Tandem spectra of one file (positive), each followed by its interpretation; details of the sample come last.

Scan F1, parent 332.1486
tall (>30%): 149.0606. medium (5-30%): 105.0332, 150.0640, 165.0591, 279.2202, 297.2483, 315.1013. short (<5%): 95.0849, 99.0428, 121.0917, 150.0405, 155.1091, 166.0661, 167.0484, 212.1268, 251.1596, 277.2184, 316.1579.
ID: Likely formula C18H21NO5 ([M+H]+, ion C18H22NO5+). (p = 0.78). RT = 285 s.
Peak assignments: m/z 167.0484 C12H7O+; m/z 150.0405 C4H8NO5+; m/z 149.0606 C9H9O2+; m/z 105.0332 C7H5O+

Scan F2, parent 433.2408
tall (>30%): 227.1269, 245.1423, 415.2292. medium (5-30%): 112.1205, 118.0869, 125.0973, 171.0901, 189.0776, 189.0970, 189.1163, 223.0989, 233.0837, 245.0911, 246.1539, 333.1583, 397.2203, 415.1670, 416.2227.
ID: Tentative composition C21H37O9+. RT = 262 s.
Peak assignments: m/z 415.2292 C21H35O8+ (H2O lost); m/z 397.2203 C21H33O7+ (2 H2O lost); m/z 333.1583 C15H25O8+; m/z 227.1269 C12H19O4+; m/z 223.0989 C12H15O4+; m/z 189.0776 C8H13O5+; m/z 125.0973 C8H13O+

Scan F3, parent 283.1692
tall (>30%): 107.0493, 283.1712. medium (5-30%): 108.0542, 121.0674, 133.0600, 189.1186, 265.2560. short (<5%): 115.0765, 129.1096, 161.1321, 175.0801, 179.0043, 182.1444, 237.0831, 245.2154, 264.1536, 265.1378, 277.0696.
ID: Likely formula C19H22O2 ([M+H]+, ion C19H23O2+). (p = 0.75). RT = 261 s.
Peak assignments: m/z 283.1712 C19H23O2+ (precursor); m/z 115.0765 C6H11O2+; m/z 107.0493 C7H7O+

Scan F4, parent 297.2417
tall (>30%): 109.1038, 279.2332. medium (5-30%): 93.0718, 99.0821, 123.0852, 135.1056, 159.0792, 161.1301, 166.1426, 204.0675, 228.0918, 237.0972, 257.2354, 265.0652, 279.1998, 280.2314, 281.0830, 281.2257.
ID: Composition C18H33O3+; not identified further. Some main peaks are unassigned, so the spectrum may be mixed. RT = 290 s

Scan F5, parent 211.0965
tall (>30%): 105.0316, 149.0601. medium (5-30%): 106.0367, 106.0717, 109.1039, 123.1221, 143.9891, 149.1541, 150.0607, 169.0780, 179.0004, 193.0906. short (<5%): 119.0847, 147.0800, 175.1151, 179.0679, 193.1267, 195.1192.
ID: Likely 2-(2-Hydroxyethoxy)ethyl benzoate, O=C(OCCOCCO)c1ccccc1 (C11H14O4, [M+H]+). Class: Benzene and substituted derivatives. This scan alone may not settle the call. (p = 0.76). RT = 266 s.
Chance of each structure for C11H14O4 [M+H]+: 0.76 2-(2-Hydroxyethoxy)ethyl benzoate, O=C(OCCOCCO)c1ccccc1; 0.24 other
Peak assignments: m/z 149.0601 C9H9O2+ (*CCOC(=O)c1ccccc1); m/z 147.0800 C10H11O+ (CH2O2 + H2O lost); m/z 119.0847 C9H11+ (C2H4O4 lost)

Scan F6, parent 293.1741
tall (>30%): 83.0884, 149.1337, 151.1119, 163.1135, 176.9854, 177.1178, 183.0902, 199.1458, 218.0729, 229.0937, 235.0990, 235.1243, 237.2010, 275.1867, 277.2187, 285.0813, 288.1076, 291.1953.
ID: Tentative composition C17H25O4+. This scan alone may not settle the call. RT = 273 s

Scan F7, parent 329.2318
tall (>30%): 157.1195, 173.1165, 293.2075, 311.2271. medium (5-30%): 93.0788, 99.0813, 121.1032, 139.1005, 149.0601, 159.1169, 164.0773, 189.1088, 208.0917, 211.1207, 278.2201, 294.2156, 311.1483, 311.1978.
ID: Tentative composition C18H33O5+. This scan alone may not settle the call. Some main peaks are unassigned, so the spectrum may be mixed. RT = 265 s

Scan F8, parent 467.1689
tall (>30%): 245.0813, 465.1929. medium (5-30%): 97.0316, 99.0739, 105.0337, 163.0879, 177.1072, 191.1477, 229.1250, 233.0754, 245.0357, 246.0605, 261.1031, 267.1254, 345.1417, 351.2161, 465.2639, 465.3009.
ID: Tentative composition C24H28NaO8+. This ion alone may not settle the call. Some main peaks are unassigned, so the spectrum may be mixed. RT = 282 s

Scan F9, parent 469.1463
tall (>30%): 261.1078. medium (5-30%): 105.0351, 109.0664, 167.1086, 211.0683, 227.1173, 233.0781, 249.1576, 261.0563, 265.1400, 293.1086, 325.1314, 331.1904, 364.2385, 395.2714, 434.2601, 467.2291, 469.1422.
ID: Tentative composition C23H26NaO9+. This ion alone may not settle the call. (p = 0.62). RT = 279 s.
Peak assignments: m/z 469.1422 C23H26NaO9+ (precursor); m/z 325.1314 C16H21O7+; m/z 261.1078 C13H18NaO4+; m/z 261.0563 C8H14NaO8+; m/z 233.0781 C11H14NaO4+; m/z 167.1086 C10H15O2+; m/z 109.0664 C7H9O+; m/z 105.0351 C7H5O+

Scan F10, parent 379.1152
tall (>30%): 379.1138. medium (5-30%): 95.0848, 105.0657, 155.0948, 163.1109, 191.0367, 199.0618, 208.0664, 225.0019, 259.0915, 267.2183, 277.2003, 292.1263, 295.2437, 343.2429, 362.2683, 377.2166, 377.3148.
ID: Tentative composition C20H20NaO6+. This ion alone may not settle the call. RT = 304 s

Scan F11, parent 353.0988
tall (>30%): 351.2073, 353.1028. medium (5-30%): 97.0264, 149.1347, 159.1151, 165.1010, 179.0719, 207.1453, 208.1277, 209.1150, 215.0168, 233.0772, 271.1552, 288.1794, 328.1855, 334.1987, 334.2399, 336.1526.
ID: Composition C18H18NaO6+; not identified further. This ion alone may not settle the call. RT = 284 s

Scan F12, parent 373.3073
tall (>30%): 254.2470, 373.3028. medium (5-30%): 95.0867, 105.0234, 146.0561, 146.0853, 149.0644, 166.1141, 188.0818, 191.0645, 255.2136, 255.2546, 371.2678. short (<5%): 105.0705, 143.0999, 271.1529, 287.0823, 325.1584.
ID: Tentatively CCCCCCCCCCCCCC(=O)NCCN(CCO)CC(=O)O or a related isomer (C20H40N2O4, [M+H]+). Class: Carboxylic acids and derivatives. This scan alone may not settle the call. (p = 0.55). RT = 308 s.
Chance of each structure for C20H40N2O4 [M+H]+: 0.55 CCCCCCCCCCCCCC(=O)NCCN(CCO)CC(=O)O; 0.45 other
Peak assignments: m/z 373.3028 C20H41N2O4+ (precursor); m/z 255.2136 C19H27+; m/z 254.2470 C16H32NO+; m/z 105.0705 C8H9+; m/z 95.0867 C7H11+

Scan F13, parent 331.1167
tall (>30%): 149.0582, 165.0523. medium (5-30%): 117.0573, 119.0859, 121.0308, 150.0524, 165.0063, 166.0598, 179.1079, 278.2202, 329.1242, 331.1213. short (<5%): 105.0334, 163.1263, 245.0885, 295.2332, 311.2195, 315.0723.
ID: Likely formula C18H18O6 ([M+H]+, ion C18H19O6+). This scan alone may not settle the call. (p = 0.74). RT = 284 s.
Peak assignments: m/z 331.1213 C18H19O6+ (precursor); m/z 179.1079 C11H15O2+; m/z 149.0582 C9H9O2+; m/z 119.0859 C9H11+; m/z 105.0334 C7H5O+

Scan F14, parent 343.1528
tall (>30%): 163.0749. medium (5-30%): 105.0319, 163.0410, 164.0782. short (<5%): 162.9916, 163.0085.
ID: Tentatively Di(propylene glycol) dibenzoate, CC(COCC(C)OC(=O)c1ccccc1)OC(=O)c1ccccc1 (C20H22O5, [M+H]+). This scan alone may not settle the call. (p = 0.59). RT = 290 s.
Chance of each structure for C20H22O5 [M+H]+: 0.59 Di(propylene glycol) dibenzoate, CC(COCC(C)OC(=O)c1ccccc1)OC(=O)c1ccccc1; 0.09 2-(2-benzoyloxypropoxy)propyl benzoate, CC(COC(=O)c1ccccc1)OCC(C)OC(=O)c1ccccc1; 0.05 3-(3-benzoyloxypropoxy)propyl benzoate, O=C(OCCCOCCCOC(=O)c1ccccc1)c1ccccc1; 0.27 other
Peak assignments: m/z 163.0749 C10H11O2+; m/z 105.0319 C7H5O+

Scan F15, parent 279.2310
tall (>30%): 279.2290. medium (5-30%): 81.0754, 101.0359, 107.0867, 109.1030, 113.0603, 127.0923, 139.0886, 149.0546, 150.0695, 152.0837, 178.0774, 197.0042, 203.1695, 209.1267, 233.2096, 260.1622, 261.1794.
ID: Tentative composition C18H31O2+. This scan alone may not settle the call. Some main peaks are unassigned, so the spectrum may be mixed. RT = 294 s

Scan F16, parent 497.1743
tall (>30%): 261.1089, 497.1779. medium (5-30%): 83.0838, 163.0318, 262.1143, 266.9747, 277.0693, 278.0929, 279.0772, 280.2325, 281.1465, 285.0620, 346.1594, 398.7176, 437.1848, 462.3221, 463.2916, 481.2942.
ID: Tentative composition C25H30NaO9+. This scan alone may not settle the call. RT = 300 s

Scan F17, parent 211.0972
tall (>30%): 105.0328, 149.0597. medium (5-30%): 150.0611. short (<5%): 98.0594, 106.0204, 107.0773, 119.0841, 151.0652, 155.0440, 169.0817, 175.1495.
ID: Likely 2-(2-Hydroxyethoxy)ethyl benzoate, O=C(OCCOCCO)c1ccccc1 (C11H14O4, [M+H]+). Class: Benzene and substituted derivatives. This scan alone may not settle the call. (p = 0.77). RT = 301 s.
Chance of each structure for C11H14O4 [M+H]+: 0.77 2-(2-Hydroxyethoxy)ethyl benzoate, O=C(OCCOCCO)c1ccccc1; 0.23 other
Peak assignments: m/z 149.0597 C9H9O2+ (*CCOC(=O)c1ccccc1); m/z 119.0841 C9H11+ (C2H4O4 lost); m/z 105.0328 C7H5O+ benzoyl

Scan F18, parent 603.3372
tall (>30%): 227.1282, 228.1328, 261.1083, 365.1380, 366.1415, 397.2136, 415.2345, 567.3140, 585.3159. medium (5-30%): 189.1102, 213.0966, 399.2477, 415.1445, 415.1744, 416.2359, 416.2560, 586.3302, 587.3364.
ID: Composition C30H51O12+; not identified further. This scan alone may not settle the call. Some main peaks are unassigned, so the spectrum may be mixed. RT = 315 s

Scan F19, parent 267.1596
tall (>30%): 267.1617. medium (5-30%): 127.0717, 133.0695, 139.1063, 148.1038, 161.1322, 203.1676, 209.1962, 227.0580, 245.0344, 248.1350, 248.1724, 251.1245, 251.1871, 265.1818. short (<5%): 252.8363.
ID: Tentative composition C15H23O4+. This scan alone may not settle the call. RT = 276 s

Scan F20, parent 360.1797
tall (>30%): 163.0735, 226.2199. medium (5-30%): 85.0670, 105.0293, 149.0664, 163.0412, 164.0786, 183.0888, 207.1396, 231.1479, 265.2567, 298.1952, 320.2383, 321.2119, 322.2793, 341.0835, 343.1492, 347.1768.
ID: Tentative composition C20H26NO5+. This scan alone may not settle the call. Some main peaks are unassigned, so the spectrum may be mixed. RT = 296 s

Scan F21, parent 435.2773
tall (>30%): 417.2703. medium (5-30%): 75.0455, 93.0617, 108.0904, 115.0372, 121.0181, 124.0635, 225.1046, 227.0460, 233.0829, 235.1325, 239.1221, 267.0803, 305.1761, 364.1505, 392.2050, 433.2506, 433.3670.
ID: Neutral losses: H2O to 417.2703. Low-mass fragments fit 75.0455 C3H7O2+. RT = 317 s

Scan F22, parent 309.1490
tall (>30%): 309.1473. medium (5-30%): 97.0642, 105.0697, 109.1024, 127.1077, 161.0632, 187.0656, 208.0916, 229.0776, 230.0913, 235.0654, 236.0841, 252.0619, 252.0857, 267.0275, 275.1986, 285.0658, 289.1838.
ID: Low-mass fragments fit 109.1024 C8H13+. RT = 289 s

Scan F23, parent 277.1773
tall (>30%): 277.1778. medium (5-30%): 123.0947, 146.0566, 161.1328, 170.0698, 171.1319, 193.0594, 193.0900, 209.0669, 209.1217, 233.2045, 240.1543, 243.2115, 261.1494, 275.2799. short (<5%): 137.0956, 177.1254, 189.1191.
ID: Tentative composition C15H26NaO3+. This scan alone may not settle the call. RT = 287 s

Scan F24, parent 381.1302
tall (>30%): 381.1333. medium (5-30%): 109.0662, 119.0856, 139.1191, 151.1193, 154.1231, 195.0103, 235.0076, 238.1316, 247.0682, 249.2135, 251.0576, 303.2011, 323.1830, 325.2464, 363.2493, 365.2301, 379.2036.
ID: Composition C20H22NaO6+; not identified further. This ion alone may not settle the call. RT = 316 s

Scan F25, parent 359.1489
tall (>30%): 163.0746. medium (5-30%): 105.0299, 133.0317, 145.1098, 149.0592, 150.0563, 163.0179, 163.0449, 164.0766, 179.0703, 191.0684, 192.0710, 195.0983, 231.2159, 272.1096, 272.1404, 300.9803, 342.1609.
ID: Likely formula C20H22O6 ([M+H]+, ion C20H23O6+). (p = 0.83). RT = 307 s.
Chance of each structure for C20H22O6 [M+H]+: 0.10 1-(2-benzoyloxy-3-hydroxypropoxy)propan-2-yl benzoate, CC(COCC(CO)OC(=O)c1ccccc1)OC(=O)c1ccccc1 (in silico); 0.90 other
Peak assignments: m/z 191.0684 C11H11O3+; m/z 179.0703 C10H11O3+; m/z 163.0746 C10H11O2+; m/z 149.0592 C9H9O2+

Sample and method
Source: Homo sapiens
Instrument: maXis
Preparation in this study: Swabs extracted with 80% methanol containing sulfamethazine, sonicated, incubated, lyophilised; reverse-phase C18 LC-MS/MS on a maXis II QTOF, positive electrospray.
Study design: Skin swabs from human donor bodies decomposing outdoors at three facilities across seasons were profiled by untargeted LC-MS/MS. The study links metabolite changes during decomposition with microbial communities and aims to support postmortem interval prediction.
This injection: treatment: decomposition of donor body outdoors; clinical group: deceased; material: skin swab; method: reverse phase C18, positive ESI, maXis II; extract: 80% methanol
Dataset: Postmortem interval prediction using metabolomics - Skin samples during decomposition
